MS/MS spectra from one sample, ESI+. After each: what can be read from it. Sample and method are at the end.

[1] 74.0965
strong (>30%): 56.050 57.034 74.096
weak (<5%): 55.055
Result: Best ion formula, uncertain: C4H12N+. Retention 10.3 min.

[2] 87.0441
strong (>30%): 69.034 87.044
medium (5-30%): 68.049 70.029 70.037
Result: C4H7O2+; most likely C4H6O2 as [M+H]+. No structure assigned. A better scan would help confirm this. Retention 10.4 min.
Possible structures for C4H6O2 [M+H]+ (probability): Crotonic acid, CC=CC(=O)O (0.10); gamma-Butyrolactone, O=C1CCCO1 (0.05); beta-Butyrolactone, CC1CC(=O)O1 (0.05); Cyclopropane carboxylic acid, O=C(O)C1CC1 (0.03); other (0.77)

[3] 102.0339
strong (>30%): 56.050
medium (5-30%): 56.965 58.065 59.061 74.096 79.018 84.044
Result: Not annotated. Retention 10.4 min.

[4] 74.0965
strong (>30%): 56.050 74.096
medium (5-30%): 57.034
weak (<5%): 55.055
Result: Best ion formula, uncertain: C4H12N+. Retention 10.4 min.

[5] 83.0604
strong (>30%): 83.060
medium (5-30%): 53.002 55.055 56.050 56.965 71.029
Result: C4H7N2+; most likely C4H6N2 as [M+H]+. No structure assigned. Retention 10.4 min.

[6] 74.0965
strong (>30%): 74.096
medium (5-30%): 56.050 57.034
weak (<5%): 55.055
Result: Best ion formula, uncertain: C4H12N+. May be an in-source fragment. Retention 10.5 min.

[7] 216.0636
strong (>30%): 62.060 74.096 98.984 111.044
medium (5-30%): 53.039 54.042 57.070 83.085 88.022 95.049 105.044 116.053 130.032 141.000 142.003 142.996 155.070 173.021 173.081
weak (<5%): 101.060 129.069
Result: Likely glycerol-3-phosphoethanolamine, NCCOP(=O)(O)OCC(O)CO (C5H14NO6P, [M+H]+). Class: Glycerophospholipids. Retention 10.6 min.
Possible structures for C5H14NO6P [M+H]+ (probability): glycerol-3-phosphoethanolamine, NCCOP(=O)(O)OCC(O)CO (0.90); other (0.10)

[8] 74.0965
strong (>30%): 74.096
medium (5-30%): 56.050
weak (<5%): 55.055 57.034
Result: The ion is C4H12N+. Retention 10.7 min.

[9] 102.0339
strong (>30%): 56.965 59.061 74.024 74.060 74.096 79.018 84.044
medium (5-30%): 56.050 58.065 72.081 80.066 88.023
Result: No annotation. Retention 11.3 min.

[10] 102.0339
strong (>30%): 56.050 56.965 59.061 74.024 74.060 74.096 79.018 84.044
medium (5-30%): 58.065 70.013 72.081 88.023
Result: No confident match or formula. Retention 11.7 min.

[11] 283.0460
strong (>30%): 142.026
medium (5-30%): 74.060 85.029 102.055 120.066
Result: Possibly a dimer of the ion at 142.026. Formula candidates: C9H13N2NaO5P+ (94% of fragment height). Mass differences fit C2H8NO4P to 142.026. Low-mass fragments fit 120.066 C4H10NO3+, 102.055 C4H8NO2+, 85.029 C4H5O2+, 74.060 C3H8NO+. Retention 11.8 min.

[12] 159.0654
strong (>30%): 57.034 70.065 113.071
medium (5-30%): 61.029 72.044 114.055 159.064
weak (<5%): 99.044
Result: Low-mass fragments fit 114.055 C5H8NO2+, 113.071 C5H9N2O+, 61.029 C2H5O2+, 57.034 C3H5O+. Retention 11.8 min.

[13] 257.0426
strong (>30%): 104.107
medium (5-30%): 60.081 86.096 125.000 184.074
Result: Mass differences fit C5H8O4 to 125.000. Low-mass fragments fit 60.081 C3H10N+. Retention 12.8 min.

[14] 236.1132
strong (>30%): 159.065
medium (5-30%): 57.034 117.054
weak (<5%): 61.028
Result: Likely triacetin, CC(=O)OCC(COC(C)=O)OC(C)=O (C9H14O6, [M+NH4]+). Retention 12.9 min.
Possible structures for C9H14O6 [M+NH4]+ (probability): triacetin, CC(=O)OCC(COC(C)=O)OC(C)=O (0.80); other (0.20)

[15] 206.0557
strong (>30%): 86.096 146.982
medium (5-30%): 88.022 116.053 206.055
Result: Assigned ions: 146.982 C2H5NaO4P+, 86.096 C5H12N+. Likely Phosphocholine, C[N+](C)(C)CCOP(=O)([O-])O (C5H14NO4P, [M+Na]+). Retention 14.3 min.
Possible structures for C5H14NO4P [M+Na]+ (probability): Phosphocholine, C[N+](C)(C)CCOP(=O)([O-])O (0.78); other (0.22)

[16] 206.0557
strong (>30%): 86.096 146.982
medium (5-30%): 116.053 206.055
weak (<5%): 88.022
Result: Fragments: 146.982 C2H5NaO4P+, 86.096 C5H12N+. Likely Phosphocholine, C[N+](C)(C)CCOP(=O)([O-])O (C5H14NO4P, [M+Na]+). Retention 14.6 min.
Possible structures for C5H14NO4P [M+Na]+ (probability): Phosphocholine, C[N+](C)(C)CCOP(=O)([O-])O (0.78); other (0.22)

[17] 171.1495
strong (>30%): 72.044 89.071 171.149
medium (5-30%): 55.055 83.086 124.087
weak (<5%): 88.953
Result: C9H19N2O+; most likely C9H18N2O as [M+H]+. No structure assigned. Retention 18.7 min.
Possible structures for C9H18N2O [M+H]+ (probability): 3-Cyclohexyl-1,1-dimethylurea, CN(C)C(=O)NC1CCCCC1 (0.28); other (0.72)

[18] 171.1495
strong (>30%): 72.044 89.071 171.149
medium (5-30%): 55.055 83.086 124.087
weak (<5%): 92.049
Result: Peaks explained: 89.071 C3H9N2O+, 72.044 C3H6NO+. C9H19N2O+; most likely C9H18N2O as [M+H]+. No structure assigned. Retention 19.3 min.
Possible structures for C9H18N2O [M+H]+ (probability): 3-Cyclohexyl-1,1-dimethylurea, CN(C)C(=O)NC1CCCCC1 (0.28); other (0.72)

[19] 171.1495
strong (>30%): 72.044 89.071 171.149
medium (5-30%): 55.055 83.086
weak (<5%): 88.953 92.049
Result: Fragments: 92.049 C6H6N+, 89.071 C3H9N2O+, 83.086 C6H11+, 72.044 C3H6NO+, 55.055 C4H7+. C9H19N2O+; most likely C9H18N2O as [M+H]+. No structure assigned. Retention 21.9 min.
Possible structures for C9H18N2O [M+H]+ (probability): 3-Cyclohexyl-1,1-dimethylurea, CN(C)C(=O)NC1CCCCC1 (0.28); other (0.72)

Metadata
Sample origin: Mus musculus
Study design: Study of how hypoxia-inducible factor 1 mediated protection against oxygen-induced retinopathy in newborn mice involves serine and 1-carbon metabolism. Untargeted metabolite profiling compares mice given a hypoxia mimetic with controls, in plasma and retina.
Preparation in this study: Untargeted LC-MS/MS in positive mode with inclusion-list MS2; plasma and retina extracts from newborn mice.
Material: retina
Method: positive mode LC-MS/MS
Data set: MetaboLights MTBLS856 - GNPS Serine and 1-carbon metabolism are required for HIF-mediated protection against retinopathy of prematurity.
MassIVE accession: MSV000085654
